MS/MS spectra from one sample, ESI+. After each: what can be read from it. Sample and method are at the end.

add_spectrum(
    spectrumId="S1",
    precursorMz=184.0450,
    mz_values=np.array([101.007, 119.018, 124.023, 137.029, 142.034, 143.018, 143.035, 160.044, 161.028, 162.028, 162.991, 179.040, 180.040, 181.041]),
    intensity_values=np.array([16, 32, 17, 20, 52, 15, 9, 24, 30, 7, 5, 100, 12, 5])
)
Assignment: Precursor loses C2H2O to 142.034, C2H4O2 to 124.023. Observed at 0.3 min.

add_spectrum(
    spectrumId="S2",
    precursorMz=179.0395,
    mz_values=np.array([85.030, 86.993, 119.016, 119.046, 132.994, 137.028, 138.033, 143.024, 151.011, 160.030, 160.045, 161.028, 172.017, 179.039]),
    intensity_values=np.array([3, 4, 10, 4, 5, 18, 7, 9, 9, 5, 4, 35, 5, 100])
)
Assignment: Precursor loses H2O to 161.028, C2H2O to 137.028. Observed at 0.3 min.

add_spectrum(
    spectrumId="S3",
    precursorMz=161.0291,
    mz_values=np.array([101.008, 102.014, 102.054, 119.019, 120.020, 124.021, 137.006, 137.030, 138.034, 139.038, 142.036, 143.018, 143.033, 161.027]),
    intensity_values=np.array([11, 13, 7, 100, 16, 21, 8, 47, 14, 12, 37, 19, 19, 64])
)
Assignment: Precursor loses H2O to 143.018, C2H2O to 119.019, C2H4O2 to 101.008. Observed at 0.3 min.

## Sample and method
Species: Mus musculus
Acquired on: Bruker impact HD (Q-TOF)
Preparation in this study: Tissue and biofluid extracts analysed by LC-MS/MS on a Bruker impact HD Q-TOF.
Time: embryonic day 17.5
Dataset: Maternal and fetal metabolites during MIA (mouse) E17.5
